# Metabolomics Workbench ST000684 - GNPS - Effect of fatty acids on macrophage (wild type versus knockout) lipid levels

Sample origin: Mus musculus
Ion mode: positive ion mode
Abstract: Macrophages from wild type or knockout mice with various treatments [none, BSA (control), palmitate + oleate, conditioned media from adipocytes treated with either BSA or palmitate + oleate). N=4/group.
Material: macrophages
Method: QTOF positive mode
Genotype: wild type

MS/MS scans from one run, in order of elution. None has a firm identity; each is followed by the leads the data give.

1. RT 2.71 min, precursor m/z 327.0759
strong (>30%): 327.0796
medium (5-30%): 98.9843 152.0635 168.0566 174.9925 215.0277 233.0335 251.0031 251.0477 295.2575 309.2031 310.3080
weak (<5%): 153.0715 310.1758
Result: No confident formula. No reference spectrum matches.

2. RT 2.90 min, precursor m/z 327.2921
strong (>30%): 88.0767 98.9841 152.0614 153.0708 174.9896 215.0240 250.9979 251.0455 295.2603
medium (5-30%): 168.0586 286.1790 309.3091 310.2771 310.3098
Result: No confident formula. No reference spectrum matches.

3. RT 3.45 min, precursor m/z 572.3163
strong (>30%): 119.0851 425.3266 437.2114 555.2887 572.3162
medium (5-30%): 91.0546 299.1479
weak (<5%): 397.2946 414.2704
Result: Precursor loses NH3 to 555.2887. By mass alone: 119.0851 C9H11+, 91.0546 C7H7+. Formula candidates: C27H46N3O10+ (score 0.45, explains 80%); C31H46N3O5S+ (score 0.29, explains 86%). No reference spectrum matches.

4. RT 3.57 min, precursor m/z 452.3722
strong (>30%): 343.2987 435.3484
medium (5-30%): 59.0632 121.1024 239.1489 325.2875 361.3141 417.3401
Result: Formula candidates: C27H50NO4+ (score 0.64, explains 54%). Under C27H50NO4+: fragments: 435.3484 C27H47O4+, 343.2987 C24H39O+, 325.2875 C24H37+. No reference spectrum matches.

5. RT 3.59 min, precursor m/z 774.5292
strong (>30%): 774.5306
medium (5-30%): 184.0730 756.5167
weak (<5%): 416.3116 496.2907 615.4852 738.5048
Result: Precursor loses H2O to 756.5167, 2 H2O to 738.5048. No confident formula. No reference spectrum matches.

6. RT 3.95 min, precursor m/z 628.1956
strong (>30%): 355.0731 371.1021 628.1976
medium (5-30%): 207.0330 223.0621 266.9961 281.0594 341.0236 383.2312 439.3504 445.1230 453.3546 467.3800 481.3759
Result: Likely siloxane background ion.

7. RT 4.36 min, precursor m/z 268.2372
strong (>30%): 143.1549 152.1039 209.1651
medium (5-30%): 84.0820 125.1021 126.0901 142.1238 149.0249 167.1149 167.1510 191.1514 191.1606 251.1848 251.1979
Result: By mass alone: 143.1549 C8H19N2+. No confident formula. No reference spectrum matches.

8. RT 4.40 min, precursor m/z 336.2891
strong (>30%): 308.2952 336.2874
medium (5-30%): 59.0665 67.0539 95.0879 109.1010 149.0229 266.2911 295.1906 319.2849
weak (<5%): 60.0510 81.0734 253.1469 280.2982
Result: Tentative composition C21H38NO2+. This spectrum alone may not be enough to confirm it.
Peak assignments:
  67.0539 C5H7+
  109.1010 C8H13+
  280.2982 C19H38N+
  308.2952 C20H38NO+
  319.2849 C21H37NO+•
  336.2874 precursor

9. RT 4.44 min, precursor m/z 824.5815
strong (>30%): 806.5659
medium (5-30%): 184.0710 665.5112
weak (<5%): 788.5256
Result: Tentative composition C46H83NO9P+.
Peak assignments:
  806.5659 C46H81NO8P+

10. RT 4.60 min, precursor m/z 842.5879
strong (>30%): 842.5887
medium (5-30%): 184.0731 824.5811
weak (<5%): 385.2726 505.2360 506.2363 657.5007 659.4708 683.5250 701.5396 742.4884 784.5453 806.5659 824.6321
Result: Tentatively the lipid PC O-38:5;O3 (C46H84NO10P, [M+H]+).
Peak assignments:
  184.0731 C5H15NO4P+
  784.5453 C43H79NO9P+
  806.5659 C46H81NO8P+
  824.5811 C46H83NO9P+
  842.5887 precursor

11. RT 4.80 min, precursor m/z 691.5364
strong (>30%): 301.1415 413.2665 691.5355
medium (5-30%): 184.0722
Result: Formula candidates: C37H76N2O7P+ (score 0.10, explains 88%). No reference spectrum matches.

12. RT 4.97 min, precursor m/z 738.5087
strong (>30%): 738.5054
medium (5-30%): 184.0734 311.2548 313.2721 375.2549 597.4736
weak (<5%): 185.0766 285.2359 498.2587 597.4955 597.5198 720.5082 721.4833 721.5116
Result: Tentative composition C41H73NO8P+.
Peak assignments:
  184.0734 C5H15NO4P+
  313.2721 C19H37O3+
  498.2587 C25H41NO7P+
  721.4833 C41H70O8P+
  738.5054 precursor

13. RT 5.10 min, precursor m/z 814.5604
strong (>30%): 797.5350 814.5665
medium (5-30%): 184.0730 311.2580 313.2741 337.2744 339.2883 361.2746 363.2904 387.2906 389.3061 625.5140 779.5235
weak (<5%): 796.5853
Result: Precursor loses NH3 to 797.5350, H2O + NH3 to 779.5235. No confident formula. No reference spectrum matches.

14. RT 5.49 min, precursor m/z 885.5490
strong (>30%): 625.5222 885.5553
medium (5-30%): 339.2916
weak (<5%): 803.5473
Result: Ion formula C47H82O13P+; adduct and structure open. This scan alone may not settle the call.

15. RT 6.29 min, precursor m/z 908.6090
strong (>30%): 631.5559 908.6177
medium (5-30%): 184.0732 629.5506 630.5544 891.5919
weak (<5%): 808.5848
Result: Tentative composition C47H89NO13P+. The selected precursor is its M+2 isotope peak.

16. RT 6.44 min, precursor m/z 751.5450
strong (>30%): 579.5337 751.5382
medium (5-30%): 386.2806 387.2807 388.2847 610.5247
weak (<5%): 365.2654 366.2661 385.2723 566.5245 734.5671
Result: Precursor loses C2H8NO4P to 610.5247. Formula candidates: C42H75N2O9+ (score 0.08, explains 96%). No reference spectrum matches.

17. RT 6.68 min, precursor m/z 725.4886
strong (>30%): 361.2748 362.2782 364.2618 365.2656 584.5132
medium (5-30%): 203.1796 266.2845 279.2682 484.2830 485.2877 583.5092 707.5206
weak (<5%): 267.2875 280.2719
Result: Formula candidates: C39H70N2O8P+ (score 0.10, explains 88%). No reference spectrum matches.

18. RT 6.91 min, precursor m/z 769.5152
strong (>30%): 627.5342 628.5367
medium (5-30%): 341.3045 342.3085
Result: Ion formula C44H75NaO7P+; adduct and structure open. Another ion of the same compound would help confirm this.

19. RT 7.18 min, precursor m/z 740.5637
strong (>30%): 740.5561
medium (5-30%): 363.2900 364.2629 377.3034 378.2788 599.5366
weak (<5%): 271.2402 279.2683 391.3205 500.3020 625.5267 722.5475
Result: Tentative composition C42H79NO7P+.
Peak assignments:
  279.2683 C19H35O+
  363.2900 C23H39O3+
  364.2629 C25H34NO+
  377.3034 C24H41O3+
  378.2788 C26H36NO+
  391.3205 C25H43O3+
  599.5366 C40H71O3+
  722.5475 C42H77NO6P+
  740.5561 precursor

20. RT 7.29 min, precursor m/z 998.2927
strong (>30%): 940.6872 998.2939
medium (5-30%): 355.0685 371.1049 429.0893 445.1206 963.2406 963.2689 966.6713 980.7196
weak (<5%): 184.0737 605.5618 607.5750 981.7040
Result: Likely siloxane background ion. This scan alone may not settle the call.

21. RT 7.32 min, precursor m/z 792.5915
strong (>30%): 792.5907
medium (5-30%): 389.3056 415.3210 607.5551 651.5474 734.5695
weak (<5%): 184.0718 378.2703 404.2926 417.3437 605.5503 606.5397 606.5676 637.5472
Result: Likely formula C46H82NO7P ([M+H]+, ion C46H83NO7P+).
Peak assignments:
  184.0718 C9H12O4+•
  389.3056 C25H41O3+
  415.3210 C27H43O3+
  605.5503 C39H73O4+
  651.5474 C40H76O4P+
  792.5907 precursor

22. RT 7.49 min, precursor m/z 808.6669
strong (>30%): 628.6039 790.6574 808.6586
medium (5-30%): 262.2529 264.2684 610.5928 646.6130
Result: Precursor loses H2O to 790.6574, C6H12O6 to 628.6039. No confident formula. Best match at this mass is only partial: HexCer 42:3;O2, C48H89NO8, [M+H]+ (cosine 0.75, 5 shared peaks).

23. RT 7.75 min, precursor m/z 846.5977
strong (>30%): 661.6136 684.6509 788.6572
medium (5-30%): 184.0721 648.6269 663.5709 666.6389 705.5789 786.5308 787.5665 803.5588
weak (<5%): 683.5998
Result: Tentative composition C47H86NNaO8P+. Another ion of the same compound would help confirm this.

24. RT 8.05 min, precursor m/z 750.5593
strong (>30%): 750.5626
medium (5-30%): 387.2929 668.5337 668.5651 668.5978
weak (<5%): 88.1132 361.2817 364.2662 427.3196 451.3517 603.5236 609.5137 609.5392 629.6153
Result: Precursor loses C2H8NO4P to 609.5392. No confident formula. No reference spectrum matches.

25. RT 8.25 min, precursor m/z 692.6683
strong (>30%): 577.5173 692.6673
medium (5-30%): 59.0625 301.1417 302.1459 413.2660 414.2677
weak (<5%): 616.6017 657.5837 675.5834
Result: Tentative composition C43H86N3O3+. Another ion of the same compound would help confirm this.

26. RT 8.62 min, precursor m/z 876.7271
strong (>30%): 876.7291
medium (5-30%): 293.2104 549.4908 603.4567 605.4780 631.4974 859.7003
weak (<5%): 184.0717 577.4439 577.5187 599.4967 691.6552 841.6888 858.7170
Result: Ion formula C53H98NO8+; adduct and structure open.

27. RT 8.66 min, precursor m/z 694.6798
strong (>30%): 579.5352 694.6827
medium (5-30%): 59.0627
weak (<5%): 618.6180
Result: Likely inorganic or metal-containing ion.

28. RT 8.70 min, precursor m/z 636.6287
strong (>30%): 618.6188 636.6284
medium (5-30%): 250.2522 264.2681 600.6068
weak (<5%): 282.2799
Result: Tentatively the lipid Cer 41:1;O2 (C41H81NO3, [M+H]+).
Peak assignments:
  250.2522 C17H32N+
  264.2681 C18H34N+
  282.2799 C18H36NO+
  600.6068 C41H78NO+
  618.6188 C41H80NO2+
  636.6284 precursor

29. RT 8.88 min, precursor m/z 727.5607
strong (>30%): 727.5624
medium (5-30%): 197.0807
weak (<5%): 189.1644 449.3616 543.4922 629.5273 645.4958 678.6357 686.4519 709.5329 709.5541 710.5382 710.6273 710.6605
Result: Formula candidates: C44H75N2O6+ (score 0.35, explains 67%). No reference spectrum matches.
